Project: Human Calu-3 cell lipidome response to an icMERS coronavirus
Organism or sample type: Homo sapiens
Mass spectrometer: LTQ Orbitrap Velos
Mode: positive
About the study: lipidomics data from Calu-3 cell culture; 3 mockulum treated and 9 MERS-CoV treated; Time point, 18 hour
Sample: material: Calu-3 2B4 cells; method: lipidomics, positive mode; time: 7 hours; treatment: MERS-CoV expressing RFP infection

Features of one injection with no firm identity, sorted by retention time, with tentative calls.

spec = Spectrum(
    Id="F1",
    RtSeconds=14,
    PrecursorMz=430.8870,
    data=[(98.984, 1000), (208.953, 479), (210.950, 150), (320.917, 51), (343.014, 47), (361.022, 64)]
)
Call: Likely inorganic or metal-containing ion.

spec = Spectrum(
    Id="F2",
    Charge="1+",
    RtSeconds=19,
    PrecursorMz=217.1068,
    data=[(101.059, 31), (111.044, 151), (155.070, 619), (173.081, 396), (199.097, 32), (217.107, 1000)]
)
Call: Tentative composition C10H17O5+. The call may need more than this one scan.
Possible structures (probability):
- bis(2-hydroxyethyl) hexanedioate, O=C(CCCCC(=O)OCCO)OCCO as [M+H-H2O]+, p=0.07
- Lactone G (AA-DEG), O=C1CCCCC(=O)OCCOCCO1 as [M+H]+, p=0.07
- 6-[2-(2-hydroxyethoxy)ethoxy]-6-oxohexanoic acid, O=C(O)CCCCC(=O)OCCOCCO as [M+H-H2O]+, p=0.05
- none of these, p=0.81
Assigned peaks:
- 101.059 C5H9O2+ loss of C5H8O3
- 111.044 C6H7O2+ loss of C4H10O3
- 155.070 C8H11O3+ loss of C2H6O2
- 173.081 C8H13O4+ loss of C2H4O
- 217.107 C10H17O5+ (precursor)

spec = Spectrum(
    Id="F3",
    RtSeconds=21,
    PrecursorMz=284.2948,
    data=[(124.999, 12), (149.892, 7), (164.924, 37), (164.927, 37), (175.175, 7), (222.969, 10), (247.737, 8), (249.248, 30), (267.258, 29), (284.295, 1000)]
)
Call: Tentative composition C18H38NO+.

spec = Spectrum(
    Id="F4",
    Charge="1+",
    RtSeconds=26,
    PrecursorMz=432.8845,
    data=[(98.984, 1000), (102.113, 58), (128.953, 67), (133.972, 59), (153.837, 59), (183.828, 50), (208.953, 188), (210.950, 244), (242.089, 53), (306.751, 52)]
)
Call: Likely inorganic or metal-containing ion.

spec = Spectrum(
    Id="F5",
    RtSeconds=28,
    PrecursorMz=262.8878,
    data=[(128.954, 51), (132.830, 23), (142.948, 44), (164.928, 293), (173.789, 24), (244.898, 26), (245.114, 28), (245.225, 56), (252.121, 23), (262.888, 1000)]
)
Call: Likely inorganic or metal-containing ion.

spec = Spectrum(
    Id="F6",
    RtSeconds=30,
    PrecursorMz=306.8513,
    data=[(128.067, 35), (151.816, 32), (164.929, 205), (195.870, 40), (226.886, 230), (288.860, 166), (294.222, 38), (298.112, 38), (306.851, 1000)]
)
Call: Likely inorganic or metal-containing ion. A better scan would help confirm this.

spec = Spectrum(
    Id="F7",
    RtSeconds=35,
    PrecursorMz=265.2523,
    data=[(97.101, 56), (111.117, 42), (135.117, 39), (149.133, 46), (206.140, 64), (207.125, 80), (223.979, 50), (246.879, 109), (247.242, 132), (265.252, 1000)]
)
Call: Likely the lipid FA 18:1 (C18H34O2, [M+H-H2O]+).

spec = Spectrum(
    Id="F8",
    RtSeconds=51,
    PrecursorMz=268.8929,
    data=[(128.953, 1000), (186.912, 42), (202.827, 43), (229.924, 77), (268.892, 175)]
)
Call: Likely inorganic or metal-containing ion.

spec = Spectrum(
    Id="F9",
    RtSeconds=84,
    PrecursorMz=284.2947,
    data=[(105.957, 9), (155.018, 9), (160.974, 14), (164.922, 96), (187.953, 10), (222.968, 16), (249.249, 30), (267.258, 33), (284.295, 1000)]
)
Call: Tentative composition C18H38NO+.

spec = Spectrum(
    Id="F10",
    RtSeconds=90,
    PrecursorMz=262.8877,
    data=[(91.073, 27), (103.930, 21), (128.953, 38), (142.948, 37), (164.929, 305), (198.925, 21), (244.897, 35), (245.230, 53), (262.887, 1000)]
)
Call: Likely inorganic or metal-containing ion.

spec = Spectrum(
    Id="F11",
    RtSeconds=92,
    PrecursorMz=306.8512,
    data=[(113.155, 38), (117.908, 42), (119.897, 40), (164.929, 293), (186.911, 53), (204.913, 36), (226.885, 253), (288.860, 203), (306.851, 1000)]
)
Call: Likely inorganic or metal-containing ion. A better scan would help confirm this.

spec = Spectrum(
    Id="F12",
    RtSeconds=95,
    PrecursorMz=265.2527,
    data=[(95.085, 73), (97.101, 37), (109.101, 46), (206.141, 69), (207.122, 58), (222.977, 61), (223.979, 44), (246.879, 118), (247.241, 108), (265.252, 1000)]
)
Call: Composition C18H33O+; not identified further.

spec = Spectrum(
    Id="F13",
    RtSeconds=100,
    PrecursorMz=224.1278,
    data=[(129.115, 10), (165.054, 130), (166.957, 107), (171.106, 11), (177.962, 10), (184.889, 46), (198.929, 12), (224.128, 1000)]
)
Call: Tentative composition C12H18NO3+. A better scan would help confirm this.

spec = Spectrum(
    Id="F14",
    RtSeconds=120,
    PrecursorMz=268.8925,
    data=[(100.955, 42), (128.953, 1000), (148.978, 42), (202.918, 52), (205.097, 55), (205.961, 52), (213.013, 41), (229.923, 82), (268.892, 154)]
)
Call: Likely inorganic or metal-containing ion. A better scan would help confirm this.

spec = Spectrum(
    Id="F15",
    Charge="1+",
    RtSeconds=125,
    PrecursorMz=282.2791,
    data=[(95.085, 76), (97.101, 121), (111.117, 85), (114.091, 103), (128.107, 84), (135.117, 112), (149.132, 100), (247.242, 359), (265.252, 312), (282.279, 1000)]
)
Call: A weak lead: FA 18:1 amide, C18H35NO, [M+H]+.
Assigned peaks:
- 95.085 C7H11+ loss of C11H25NO
- 97.101 C7H13+ loss of C11H23NO
- 111.117 C8H15+ loss of C10H21NO
- 114.091 C6H12NO+ loss of C12H24
- 128.107 C7H14NO+ loss of C11H22
- 135.117 C10H15+ loss of C8H21NO
- 149.132 C11H17+ loss of C7H19NO
- 247.242 C18H31+ loss of H2O + NH3
- 265.252 C18H33O+ loss of NH3
- 282.279 C18H36NO+ (precursor)

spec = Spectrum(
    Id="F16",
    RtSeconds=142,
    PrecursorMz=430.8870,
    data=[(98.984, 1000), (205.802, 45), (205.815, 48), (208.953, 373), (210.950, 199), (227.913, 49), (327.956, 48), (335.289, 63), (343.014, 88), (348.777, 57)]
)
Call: Likely inorganic or metal-containing ion.

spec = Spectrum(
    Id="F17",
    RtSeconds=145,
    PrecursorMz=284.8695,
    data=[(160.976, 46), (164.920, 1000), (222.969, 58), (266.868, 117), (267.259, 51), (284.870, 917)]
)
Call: Likely inorganic or metal-containing ion.

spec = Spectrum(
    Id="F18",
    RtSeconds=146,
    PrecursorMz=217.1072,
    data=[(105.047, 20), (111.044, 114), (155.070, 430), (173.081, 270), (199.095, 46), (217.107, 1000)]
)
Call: Formula candidates: C10H17O5+ (86% of fragment height). Top candidate: [M+H]+ of C10H16O5. Assuming C10H17O5+: assigned ions: 199.095 C10H15O4+, 173.081 C8H13O4+, 155.070 C8H11O3+, 111.044 C6H7O2+.

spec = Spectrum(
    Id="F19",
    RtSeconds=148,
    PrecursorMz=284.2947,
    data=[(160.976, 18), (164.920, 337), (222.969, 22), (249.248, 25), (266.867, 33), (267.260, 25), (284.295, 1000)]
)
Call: Tentative composition C18H38NO+.

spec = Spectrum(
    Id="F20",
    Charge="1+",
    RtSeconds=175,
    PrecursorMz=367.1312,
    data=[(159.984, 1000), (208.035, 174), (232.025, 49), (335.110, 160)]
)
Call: Tentatively COC(=O)C(NC(=O)Cc1ccccc1)C1NC(C(=O)O)C(C)(C)S1 (C17H22N2O5S, [M+H]+). A better scan would help confirm this.
Possible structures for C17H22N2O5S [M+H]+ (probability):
- COC(=O)C(NC(=O)Cc1ccccc1)C1NC(C(=O)O)C(C)(C)S1, p=0.67
- none of these, p=0.33
Assigned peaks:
- 232.025 C11H6NO5+ loss of C6H17NS

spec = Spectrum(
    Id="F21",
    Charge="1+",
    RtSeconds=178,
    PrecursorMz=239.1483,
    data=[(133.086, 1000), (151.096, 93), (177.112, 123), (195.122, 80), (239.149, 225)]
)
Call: Tentatively pentaethylene glycol, OCCOCCOCCOCCOCCO (C10H22O6, [M+H]+).
Possible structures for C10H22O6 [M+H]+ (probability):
- pentaethylene glycol, OCCOCCOCCOCCOCCO, p=0.68
- none of these, p=0.32
Assigned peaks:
- 133.086 C6H13O3+ loss of C4H10O3
- 151.096 C6H15O4+ loss of C4H8O2
- 177.112 C8H17O4+ loss of C2H6O2
- 195.122 C8H19O5+ loss of C2H4O
- 239.149 C10H23O6+ (precursor)

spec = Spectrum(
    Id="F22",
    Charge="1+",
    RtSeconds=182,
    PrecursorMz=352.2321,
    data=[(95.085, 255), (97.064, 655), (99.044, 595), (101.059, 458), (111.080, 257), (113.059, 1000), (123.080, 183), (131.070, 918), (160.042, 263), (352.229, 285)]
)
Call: Likely formula C16H30O7 ([M+NH4]+, ion C16H34NO7+).
Assigned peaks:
- 95.085 C7H11+
- 97.064 C6H9O+
- 99.044 C5H7O2+
- 101.059 C5H9O2+
- 111.080 C7H11O+
- 113.059 C6H9O2+
- 123.080 C8H11O+
- 131.070 C6H11O3+
- 352.229 C16H34NO7+ (precursor)

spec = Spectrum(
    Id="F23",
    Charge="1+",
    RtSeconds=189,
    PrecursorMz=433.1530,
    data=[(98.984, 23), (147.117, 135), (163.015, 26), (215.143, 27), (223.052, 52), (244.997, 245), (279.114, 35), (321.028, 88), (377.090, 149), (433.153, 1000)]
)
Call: Formula candidates: C24H27NaO4P+ (91% of fragment height). Neutral losses: C4H8 to 377.090. Fragments with one fitting formula: 147.117 C11H15+.

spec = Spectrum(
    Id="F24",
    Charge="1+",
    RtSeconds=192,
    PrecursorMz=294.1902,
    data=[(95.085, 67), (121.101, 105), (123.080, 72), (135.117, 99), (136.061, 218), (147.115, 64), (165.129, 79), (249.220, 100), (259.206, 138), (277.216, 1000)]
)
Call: Tentative composition C13H28NO6+. A better scan would help confirm this. Some main peaks are unassigned, so the spectrum may be mixed.

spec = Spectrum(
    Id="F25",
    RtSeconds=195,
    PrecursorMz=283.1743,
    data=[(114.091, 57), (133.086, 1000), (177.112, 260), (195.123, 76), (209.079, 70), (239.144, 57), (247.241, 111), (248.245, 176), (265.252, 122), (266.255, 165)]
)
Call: Tentatively Hexaethylene glycol, OCCOCCOCCOCCOCCOCCO (C12H26O7, [M+H]+). A better scan would help confirm this.
Possible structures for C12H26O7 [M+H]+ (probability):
- Hexaethylene glycol, OCCOCCOCCOCCOCCOCCO, p=0.52
- none of these, p=0.48
Assigned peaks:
- 133.086 C6H13O3+ loss of C6H14O4
- 177.112 C8H17O4+ loss of C4H10O3
- 195.123 C8H19O5+ loss of C4H8O2

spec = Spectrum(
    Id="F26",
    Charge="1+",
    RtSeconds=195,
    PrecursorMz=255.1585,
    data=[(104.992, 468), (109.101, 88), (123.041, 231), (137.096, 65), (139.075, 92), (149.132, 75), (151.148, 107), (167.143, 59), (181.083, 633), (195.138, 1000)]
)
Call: Likely formula C14H22O4 ([M+H]+, ion C14H23O4+).

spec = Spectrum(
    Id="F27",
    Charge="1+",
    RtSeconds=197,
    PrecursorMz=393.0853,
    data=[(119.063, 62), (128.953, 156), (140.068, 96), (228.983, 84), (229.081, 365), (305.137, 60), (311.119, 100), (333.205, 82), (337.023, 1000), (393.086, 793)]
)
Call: Formula candidates: C16H17N4O6S+ (46% of fragment height). Neutral losses: C4H8 to 337.023.

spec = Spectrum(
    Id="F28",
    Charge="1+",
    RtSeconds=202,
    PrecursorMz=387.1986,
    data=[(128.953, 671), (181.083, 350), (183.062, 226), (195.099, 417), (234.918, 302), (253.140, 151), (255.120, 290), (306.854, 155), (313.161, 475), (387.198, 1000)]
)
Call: Likely formula C17H32O8 ([M+Na]+, ion C17H32NaO8+). A better scan would help confirm this.
Assigned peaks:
- 181.083 C8H14NaO3+
- 183.062 C7H12NaO4+
- 195.099 C9H16NaO3+ loss of C8H16O5
- 253.140 C12H22NaO4+ loss of C5H10O4
- 255.120 C11H20NaO5+ loss of C6H12O3
- 313.161 C14H26NaO6+ loss of C3H6O2
- 387.198 C17H32NaO8+ (precursor)

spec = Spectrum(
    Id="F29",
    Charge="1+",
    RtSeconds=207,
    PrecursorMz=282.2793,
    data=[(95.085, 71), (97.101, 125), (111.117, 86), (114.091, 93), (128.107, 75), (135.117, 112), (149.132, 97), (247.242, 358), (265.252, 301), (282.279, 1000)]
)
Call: A weak lead: FA 18:1 amide, C18H35NO, [M+H]+.
Assigned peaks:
- 95.085 C7H11+ loss of C11H25NO
- 97.101 C7H13+ loss of C11H23NO
- 111.117 C8H15+ loss of C10H21NO
- 114.091 C6H12NO+ loss of C12H24
- 128.107 C7H14NO+ loss of C11H22
- 135.117 C10H15+ loss of C8H21NO
- 149.132 C11H17+ loss of C7H19NO
- 247.242 C18H31+ loss of H2O + NH3
- 265.252 C18H33O+ loss of NH3
- 282.279 C18H36NO+ (precursor)

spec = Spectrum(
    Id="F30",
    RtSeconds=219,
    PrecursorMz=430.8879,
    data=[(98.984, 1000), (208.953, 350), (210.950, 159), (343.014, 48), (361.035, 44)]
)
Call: Likely inorganic or metal-containing ion.
